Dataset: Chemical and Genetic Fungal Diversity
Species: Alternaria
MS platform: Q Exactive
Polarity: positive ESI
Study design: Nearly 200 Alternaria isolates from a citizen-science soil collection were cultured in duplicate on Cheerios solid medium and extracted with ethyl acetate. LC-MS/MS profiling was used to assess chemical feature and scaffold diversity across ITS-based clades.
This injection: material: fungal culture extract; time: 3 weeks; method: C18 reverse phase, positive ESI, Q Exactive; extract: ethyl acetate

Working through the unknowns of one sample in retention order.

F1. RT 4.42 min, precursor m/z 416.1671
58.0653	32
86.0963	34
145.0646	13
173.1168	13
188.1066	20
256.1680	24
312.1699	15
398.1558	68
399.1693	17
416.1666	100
Losses from the precursor: H2O to 398.1558. Ranked ion formulas (unconfirmed): C20H27NNaO7+ (score 0.86, explains 77%). The first would be C20H27NO7 as [M+Na]+. Assuming C20H27NNaO7+: peaks explained: 398.1558 C20H25NNaO6+, 188.1066 C12H14NO+, 173.1168 C9H17O3+, 145.0646 C10H9O+, 86.0963 C5H12N+, 58.0653 C3H8N+.

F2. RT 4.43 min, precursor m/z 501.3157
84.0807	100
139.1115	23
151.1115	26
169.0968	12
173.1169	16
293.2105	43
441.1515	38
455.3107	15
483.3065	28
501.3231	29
Losses from the precursor: CH2O2 to 455.3107. Fragments with one fitting formula: 173.1169 C9H17O3+, 169.0968 C8H13N2O2+, 151.1115 C10H15O+, 139.1115 C9H15O+, 84.0807 C5H10N+.

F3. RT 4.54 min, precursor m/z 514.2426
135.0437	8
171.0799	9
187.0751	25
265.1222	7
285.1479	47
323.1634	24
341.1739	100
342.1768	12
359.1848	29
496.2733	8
Ion formula probably C28H36NO8+. Estimated probability 0.67.
Annotated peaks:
  m/z 135.0437 C8H7O2+
  m/z 171.0799 C12H11O+
  m/z 187.0751 C12H11O2+
  m/z 265.1222 C18H17O2+
  m/z 285.1479 C18H21O3+
  m/z 323.1634 C21H23O3+
  m/z 341.1739 C21H25O4+
  m/z 359.1848 C21H27O5+

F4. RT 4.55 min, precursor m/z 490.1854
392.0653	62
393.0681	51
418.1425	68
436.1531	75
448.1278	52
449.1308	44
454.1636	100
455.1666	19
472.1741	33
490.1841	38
Reads as calcium adduct ion (CaC16H38N2O10S+). Estimated probability 0.59.

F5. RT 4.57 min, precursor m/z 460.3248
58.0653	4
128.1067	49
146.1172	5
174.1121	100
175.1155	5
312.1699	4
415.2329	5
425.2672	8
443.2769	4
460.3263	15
Fragments with one fitting formula: 174.1121 C8H16NO3+, 128.1067 C7H14NO+. Ranked ion formulas (unconfirmed): C24H46NO7+ (score 0.11, explains 63%).

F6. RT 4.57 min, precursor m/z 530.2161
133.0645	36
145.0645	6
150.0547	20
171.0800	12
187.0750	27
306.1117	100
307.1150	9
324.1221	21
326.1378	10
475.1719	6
Ion formula probably C31H32NO7+. Estimated probability 0.59.
Annotated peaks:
  m/z 133.0645 C9H9O+
  m/z 145.0645 C10H9O+
  m/z 150.0547 C8H8NO2+
  m/z 171.0800 C12H11O+
  m/z 187.0750 C12H11O2+
  m/z 306.1117 C19H16NO3+
  m/z 324.1221 C19H18NO4+
  m/z 326.1378 C19H20NO4+

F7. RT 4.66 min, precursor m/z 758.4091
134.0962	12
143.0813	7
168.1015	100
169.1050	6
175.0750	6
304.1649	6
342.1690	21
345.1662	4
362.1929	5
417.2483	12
Fragments with one fitting formula: 143.0813 C6H11N2O2+, 134.0962 C9H12N+.

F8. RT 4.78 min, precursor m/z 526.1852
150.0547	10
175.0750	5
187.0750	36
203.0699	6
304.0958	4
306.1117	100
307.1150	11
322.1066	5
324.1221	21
Ranked ion formulas (unconfirmed): C23H32N3O9S+ (score 0.09, explains 100%).

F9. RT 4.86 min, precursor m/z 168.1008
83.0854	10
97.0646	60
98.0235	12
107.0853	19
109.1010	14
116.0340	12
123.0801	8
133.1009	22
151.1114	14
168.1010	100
Losses from the precursor: CH3NO to 123.0801. Fragments with one fitting formula: 123.0801 C8H11O+, 109.1010 C8H13+, 107.0853 C8H11+, 98.0235 C4H4NO2+, 97.0646 C6H9O+, 83.0854 C6H11+.

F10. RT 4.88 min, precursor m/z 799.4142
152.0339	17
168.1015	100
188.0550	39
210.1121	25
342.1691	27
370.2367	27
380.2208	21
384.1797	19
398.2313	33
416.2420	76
No annotation.

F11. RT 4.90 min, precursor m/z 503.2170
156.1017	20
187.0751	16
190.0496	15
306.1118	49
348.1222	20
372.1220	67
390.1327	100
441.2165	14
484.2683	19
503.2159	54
Ranked ion formulas (unconfirmed): C29H31N2O6+ (score 0.82, explains 76%); C21H35N4O8S+ (score 0.17, explains 83%). The first would be C29H30N2O6 as [M+H]+. Assuming C29H31N2O6+: peaks explained: 441.2165 C28H29N2O3+, 390.1327 C23H20NO5+, 372.1220 C23H18NO4+, 348.1222 C21H18NO4+, 306.1118 C19H16NO3+, 190.0496 C10H8NO3+, 187.0751 C12H11O2+, 156.1017 C8H14NO2+.

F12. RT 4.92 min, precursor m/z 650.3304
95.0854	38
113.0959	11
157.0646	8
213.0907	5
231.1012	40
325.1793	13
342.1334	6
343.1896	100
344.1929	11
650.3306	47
Fragments with one fitting formula: 113.0959 C7H13O+, 95.0854 C7H11+.

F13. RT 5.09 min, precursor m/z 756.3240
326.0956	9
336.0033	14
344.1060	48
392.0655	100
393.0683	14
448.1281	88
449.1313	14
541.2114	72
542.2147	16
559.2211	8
Ranked ion formulas (unconfirmed): C43H47N3NaO8+ (score 0.09, explains 100%).

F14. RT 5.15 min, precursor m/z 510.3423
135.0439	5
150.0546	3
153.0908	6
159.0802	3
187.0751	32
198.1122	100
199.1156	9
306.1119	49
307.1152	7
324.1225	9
Ion formula probably C28H48NO7+. Another ion of the same compound would help confirm this. Estimated probability 0.79.
Annotated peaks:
  m/z 135.0439 C8H7O2+
  m/z 153.0908 C9H13O2+
  m/z 187.0751 C12H11O2+
  m/z 198.1122 C10H16NO3+

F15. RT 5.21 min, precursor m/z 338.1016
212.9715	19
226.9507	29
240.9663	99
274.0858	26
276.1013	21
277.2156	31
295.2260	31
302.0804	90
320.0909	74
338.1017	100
Ion formula probably C19H16NO5+.

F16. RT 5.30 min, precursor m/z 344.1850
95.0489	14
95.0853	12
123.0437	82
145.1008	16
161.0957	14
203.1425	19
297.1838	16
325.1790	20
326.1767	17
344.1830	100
Ion formula probably C20H26NO4+. This scan alone may not settle the call. Estimated probability 0.85.
Annotated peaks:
  m/z 95.0489 C6H7O+
  m/z 95.0853 C7H11+
  m/z 123.0437 C7H7O2+
  m/z 145.1008 C11H13+
  m/z 161.0957 C11H13O+
  m/z 203.1425 C14H19O+
  m/z 344.1830 precursor

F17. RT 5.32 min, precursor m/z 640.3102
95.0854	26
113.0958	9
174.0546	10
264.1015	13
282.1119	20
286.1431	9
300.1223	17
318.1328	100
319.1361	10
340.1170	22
Fragments with one fitting formula: 113.0958 C7H13O+, 95.0854 C7H11+.

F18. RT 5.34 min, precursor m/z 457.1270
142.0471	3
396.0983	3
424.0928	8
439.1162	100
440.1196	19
Losses from the precursor: H2O to 439.1162. Ranked ion formulas (unconfirmed): C27H21O7+ (score 0.85, explains 64%).

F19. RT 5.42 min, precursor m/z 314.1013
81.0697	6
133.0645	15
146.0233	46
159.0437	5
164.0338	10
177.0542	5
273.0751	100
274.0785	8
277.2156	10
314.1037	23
Ranked ion formulas (unconfirmed): C17H16NO5+ (score 0.67, explains 81%). The first would be C17H15NO5 as [M+H]+. Assuming C17H16NO5+: assigned ions: 273.0751 C15H13O5+, 177.0542 C10H9O3+, 164.0338 C8H6NO3+, 159.0437 C10H7O2+, 133.0645 C9H9O+, 81.0697 C6H9+.

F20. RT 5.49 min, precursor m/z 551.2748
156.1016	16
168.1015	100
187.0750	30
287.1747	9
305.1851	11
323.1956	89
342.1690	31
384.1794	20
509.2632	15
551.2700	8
Ion formula probably C34H40NaO5+. Another ion of the same compound would help confirm this. Much of the strong signal is not assigned to this ion.

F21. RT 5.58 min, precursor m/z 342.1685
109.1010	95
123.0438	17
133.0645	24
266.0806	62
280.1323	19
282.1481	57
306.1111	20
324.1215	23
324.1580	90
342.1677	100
Ion formula probably C20H24NO4+. Estimated probability 0.59.
Annotated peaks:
  m/z 109.1010 C8H13+
  m/z 123.0438 C7H7O2+
  m/z 133.0645 C9H9O+
  m/z 280.1323 C18H18NO2+ (C2H6O2 lost)
  m/z 282.1481 C18H20NO2+ (C2H4O2 lost)
  m/z 324.1580 C20H22NO3+ (H2O lost)
  m/z 342.1677 precursor

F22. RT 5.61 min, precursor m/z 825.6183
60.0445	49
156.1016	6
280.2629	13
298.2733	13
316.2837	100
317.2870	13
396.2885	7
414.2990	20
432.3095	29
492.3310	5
Fragments with one fitting formula: 156.1016 C8H14NO2+, 60.0445 C2H6NO+.

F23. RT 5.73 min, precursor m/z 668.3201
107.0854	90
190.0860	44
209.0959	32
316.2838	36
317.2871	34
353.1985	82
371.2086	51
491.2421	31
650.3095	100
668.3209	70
Losses from the precursor: H2O to 650.3095. Fragments with one fitting formula: 107.0854 C8H11+.

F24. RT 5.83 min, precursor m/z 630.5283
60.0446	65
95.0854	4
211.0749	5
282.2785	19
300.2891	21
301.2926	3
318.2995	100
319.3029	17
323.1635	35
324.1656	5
A weak lead: Cer 36:1;O6, C36H71NO7, [M+H]+. Estimated probability 0.69.
Annotated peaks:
  m/z 60.0446 C2H6NO+
  m/z 282.2785 C18H36NO+
  m/z 300.2891 C18H38NO2+
  m/z 318.2995 C18H40NO3+

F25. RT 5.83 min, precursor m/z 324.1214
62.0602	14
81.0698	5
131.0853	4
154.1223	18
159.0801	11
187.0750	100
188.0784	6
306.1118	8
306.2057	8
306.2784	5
Ranked ion formulas (unconfirmed): C19H18NO4+ (score 0.72, explains 82%). The first would be C19H17NO4 as [M+H]+. Assuming C19H18NO4+: fragments: 306.1118 C19H16NO3+, 187.0750 C12H11O2+, 159.0801 C11H11O+, 131.0853 C10H11+, 81.0698 C6H9+, 62.0602 C2H8NO+.

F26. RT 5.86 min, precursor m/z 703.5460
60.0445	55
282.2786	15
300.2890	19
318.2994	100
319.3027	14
Ranked ion formulas (unconfirmed): C38H75N2O9+ (score 0.56, explains 85%). Assuming C38H75N2O9+: main product ions: 318.2994 C18H40NO3+, 300.2890 C18H38NO2+, 282.2786 C18H36NO+, 60.0445 C2H6NO+.

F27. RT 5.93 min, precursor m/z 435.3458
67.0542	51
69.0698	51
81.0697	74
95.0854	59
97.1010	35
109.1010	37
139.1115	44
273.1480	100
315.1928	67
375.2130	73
Ion formula probably C27H47O4+. Estimated probability 0.76.
Annotated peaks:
  m/z 67.0542 C5H7+
  m/z 69.0698 C5H9+
  m/z 81.0697 C6H9+
  m/z 95.0854 C7H11+
  m/z 97.1010 C7H13+
  m/z 109.1010 C8H13+
  m/z 139.1115 C9H15O+

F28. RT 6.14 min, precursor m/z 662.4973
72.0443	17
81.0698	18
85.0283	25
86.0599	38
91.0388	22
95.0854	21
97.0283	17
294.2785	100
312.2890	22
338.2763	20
Ranked ion formulas (unconfirmed): C39H68NO7+ (score 0.86, explains 91%). Assuming C39H68NO7+: fragment formulas: 312.2890 C19H38NO2+, 294.2785 C19H36NO+, 97.0283 C5H5O2+, 95.0854 C7H11+, 91.0388 C3H7O3+, 86.0599 C4H8NO+, 85.0283 C4H5O2+, 81.0698 C6H9+, 72.0443 C3H6NO+.

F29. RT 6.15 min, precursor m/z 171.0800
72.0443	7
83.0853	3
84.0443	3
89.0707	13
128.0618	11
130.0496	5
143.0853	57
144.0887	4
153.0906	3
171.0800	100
Likely formula C12H10O ([M+H]+, ion C12H11O+). Estimated probability 0.84.
Annotated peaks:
  m/z 128.0618 C10H8+•
  m/z 143.0853 C11H11+ (CO lost)
  m/z 171.0800 precursor

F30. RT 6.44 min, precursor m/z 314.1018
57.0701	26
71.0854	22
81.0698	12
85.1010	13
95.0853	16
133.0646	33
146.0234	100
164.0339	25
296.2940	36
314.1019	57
Fragments with one fitting formula: 95.0853 C7H11+, 85.1010 C6H13+, 81.0698 C6H9+, 71.0854 C5H11+, 57.0701 C4H9+.

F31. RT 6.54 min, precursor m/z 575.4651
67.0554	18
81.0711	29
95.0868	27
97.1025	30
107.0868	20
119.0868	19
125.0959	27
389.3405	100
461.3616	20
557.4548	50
Ion formula probably C36H63O5+. Another ion of the same compound would help confirm this. Estimated probability 0.60.
Annotated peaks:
  m/z 125.0959 C8H13O+
  m/z 389.3405 C26H45O2+
  m/z 461.3616 C29H49O4+
  m/z 557.4548 C36H61O4+ (H2O lost)

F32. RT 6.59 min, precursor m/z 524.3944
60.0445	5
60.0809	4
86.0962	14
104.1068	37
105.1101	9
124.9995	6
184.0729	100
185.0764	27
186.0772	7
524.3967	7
Fragments with one fitting formula: 104.1068 C5H14NO+, 86.0962 C5H12N+.

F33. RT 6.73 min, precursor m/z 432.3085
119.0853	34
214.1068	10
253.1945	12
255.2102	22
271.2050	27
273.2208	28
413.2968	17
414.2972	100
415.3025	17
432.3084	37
Losses from the precursor: H2O to 414.2972. Fragments with one fitting formula: 119.0853 C9H11+.

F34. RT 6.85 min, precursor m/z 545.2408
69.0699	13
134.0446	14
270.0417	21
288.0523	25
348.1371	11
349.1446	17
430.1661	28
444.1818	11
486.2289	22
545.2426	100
Fragments with one fitting formula: 69.0699 C5H9+.
